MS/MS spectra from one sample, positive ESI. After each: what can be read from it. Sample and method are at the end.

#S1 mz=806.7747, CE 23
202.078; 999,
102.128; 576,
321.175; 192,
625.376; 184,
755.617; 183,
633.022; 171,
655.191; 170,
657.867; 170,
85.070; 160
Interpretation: Best ion formula, uncertain: C55H100NO2+. Retention 776 s.

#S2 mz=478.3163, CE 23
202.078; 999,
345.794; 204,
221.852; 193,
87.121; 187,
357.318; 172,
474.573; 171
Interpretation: Candidate ion formulas, none certain: C27H44NO6+, score 0.17. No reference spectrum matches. The spectrum may be mixed. Retention 780 s.

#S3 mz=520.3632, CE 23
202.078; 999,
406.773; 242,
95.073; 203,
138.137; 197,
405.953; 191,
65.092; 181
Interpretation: Best ion formula, uncertain: C30H50NO6+. Retention 784 s.

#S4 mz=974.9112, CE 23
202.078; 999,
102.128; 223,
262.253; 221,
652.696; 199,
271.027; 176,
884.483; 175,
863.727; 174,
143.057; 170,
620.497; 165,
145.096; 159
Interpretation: Ion formula C62H120NO6+; adduct and structure open. Retention 792 s.

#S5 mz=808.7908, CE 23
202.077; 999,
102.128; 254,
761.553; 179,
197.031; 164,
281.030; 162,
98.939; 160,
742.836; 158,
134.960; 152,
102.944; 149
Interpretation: Best ion formula, uncertain: C55H102NO2+. Retention 796 s.

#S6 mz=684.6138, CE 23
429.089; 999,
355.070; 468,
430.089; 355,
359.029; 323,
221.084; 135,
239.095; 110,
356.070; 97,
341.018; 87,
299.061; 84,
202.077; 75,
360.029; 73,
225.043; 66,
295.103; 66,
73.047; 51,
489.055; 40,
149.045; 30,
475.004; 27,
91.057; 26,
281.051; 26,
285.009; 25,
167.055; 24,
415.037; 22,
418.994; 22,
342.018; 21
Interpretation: Likely siloxane background ion. The spectrum may be mixed. Retention 801 s.

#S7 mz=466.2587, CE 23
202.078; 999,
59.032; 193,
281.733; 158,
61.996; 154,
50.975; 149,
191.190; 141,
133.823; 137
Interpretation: Candidate ion formulas, none certain: C28H36NO5+, score 0.10. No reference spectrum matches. Retention 820 s.

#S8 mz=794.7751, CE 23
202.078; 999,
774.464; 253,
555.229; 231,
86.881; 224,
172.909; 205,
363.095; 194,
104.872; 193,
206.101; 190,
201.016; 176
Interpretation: Best ion formula, uncertain: C54H100NO2+. Some main peaks are unassigned, so the spectrum may be mixed. Retention 826 s.

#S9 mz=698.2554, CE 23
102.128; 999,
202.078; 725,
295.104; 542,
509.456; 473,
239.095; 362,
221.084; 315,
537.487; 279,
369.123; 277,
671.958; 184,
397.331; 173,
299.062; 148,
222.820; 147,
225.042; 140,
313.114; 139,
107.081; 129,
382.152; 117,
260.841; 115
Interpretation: No confident formula. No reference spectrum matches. The spectrum may be mixed. Retention 845 s.

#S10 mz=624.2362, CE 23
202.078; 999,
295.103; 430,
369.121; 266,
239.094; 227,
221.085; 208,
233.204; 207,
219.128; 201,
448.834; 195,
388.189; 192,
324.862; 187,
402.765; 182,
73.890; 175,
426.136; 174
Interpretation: Candidate ion formulas, none certain: C30H37F3N3O6S+, score 0.18. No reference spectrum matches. Retention 857 s.

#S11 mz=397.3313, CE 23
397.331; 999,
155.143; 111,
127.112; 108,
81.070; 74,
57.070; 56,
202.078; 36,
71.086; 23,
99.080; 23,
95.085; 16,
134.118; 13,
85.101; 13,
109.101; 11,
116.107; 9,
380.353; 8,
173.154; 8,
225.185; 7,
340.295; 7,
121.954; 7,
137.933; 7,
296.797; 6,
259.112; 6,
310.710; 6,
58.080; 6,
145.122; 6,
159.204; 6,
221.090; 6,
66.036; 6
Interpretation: Ion formula C24H45O4+; adduct and structure open. Retention 904 s.
Candidates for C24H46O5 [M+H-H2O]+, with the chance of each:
  [2-(hydroxymethyl)-2-(octanoyloxymethyl)butyl] decanoate, CCCCCCCCCC(=O)OCC(CC)(CO)COC(=O)CCCCCCC, p=0.18
  other, p=0.82
Assigned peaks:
  57.070 = C4H9+
  71.086 = C5H11+
  81.070 = C6H9+
  85.101 = C6H13+
  95.085 = C7H11+
  99.080 = C6H11O+
  109.101 = C8H13+
  127.112 = C8H15O+
  145.122 = C8H17O2+
  155.143 = C10H19O+
  173.154 = C10H21O2+
  225.185 = C14H25O2+
  397.331 = precursor

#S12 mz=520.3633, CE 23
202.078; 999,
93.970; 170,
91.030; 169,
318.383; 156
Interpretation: Best ion formula, uncertain: C30H50NO6+. Retention 945 s.
Candidates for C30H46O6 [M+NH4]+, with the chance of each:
  Medicagenic acid, CC1(C)CCC2(C(=O)O)CCC3(C)C(=CCC4C5(C)CC(O)C(O)C(C)(C(=O)O)C5CCC43C)C2C1, p=0.13
  other, p=0.87

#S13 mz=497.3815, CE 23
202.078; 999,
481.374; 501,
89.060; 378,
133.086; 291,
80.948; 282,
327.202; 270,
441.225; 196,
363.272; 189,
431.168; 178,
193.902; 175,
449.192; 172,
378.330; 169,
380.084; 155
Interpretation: No confident formula. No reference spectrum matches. Retention 949 s.

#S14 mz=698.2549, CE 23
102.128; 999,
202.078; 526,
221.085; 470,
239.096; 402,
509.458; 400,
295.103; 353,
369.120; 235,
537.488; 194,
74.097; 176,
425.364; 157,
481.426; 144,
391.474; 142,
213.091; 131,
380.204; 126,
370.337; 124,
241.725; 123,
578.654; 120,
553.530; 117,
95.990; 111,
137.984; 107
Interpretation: No confident formula. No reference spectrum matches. The spectrum may be mixed. Retention 956 s.

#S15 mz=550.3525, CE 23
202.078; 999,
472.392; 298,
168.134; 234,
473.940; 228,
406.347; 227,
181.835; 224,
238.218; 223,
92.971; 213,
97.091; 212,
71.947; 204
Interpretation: Candidate ion formulas, none certain: C34H48NO5+, score 0.10. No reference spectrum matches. Retention 1042 s.

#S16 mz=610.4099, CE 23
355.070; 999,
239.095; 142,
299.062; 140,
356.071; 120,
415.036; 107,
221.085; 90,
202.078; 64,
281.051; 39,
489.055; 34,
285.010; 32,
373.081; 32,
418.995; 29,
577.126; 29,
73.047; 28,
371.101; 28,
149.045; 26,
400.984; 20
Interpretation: Likely siloxane background ion. The spectrum may be mixed. Retention 1077 s.

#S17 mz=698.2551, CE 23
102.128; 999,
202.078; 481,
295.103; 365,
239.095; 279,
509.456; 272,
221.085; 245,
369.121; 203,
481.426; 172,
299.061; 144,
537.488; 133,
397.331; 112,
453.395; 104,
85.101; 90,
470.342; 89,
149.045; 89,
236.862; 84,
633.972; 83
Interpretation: No confident formula. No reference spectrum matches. The spectrum may be mixed. Retention 1085 s.

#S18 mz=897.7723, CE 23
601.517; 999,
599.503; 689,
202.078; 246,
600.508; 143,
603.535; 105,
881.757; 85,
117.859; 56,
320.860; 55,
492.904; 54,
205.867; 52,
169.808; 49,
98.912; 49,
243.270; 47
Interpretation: Best ion formula, uncertain: C57H102NO6+. Retention 1097 s.

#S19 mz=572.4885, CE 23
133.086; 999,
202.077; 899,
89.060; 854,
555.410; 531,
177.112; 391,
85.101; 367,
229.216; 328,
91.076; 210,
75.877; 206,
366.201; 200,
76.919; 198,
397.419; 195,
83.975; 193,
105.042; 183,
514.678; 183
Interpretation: No confident formula. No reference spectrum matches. The spectrum may be mixed. Retention 1126 s.

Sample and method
Organism: Homo sapiens
Mass spectrometer: Thermo Orbitrap Exploris 240
Preparation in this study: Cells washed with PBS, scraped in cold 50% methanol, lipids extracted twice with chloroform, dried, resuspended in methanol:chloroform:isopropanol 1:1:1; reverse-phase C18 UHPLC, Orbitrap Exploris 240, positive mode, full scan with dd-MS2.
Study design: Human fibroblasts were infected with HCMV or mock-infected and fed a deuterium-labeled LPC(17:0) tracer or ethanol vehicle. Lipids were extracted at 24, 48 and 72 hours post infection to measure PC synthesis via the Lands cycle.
Sample: treatment: HCMV infection (TB40/E-GFP); material: cultured fibroblast cells; time: 24 hours post infection; strain: HFF-hTERT fibroblasts
Study: Measuring PC synthesis via Land Cycle in HCMV infected fibroblasts using labeled LPC(17:0).
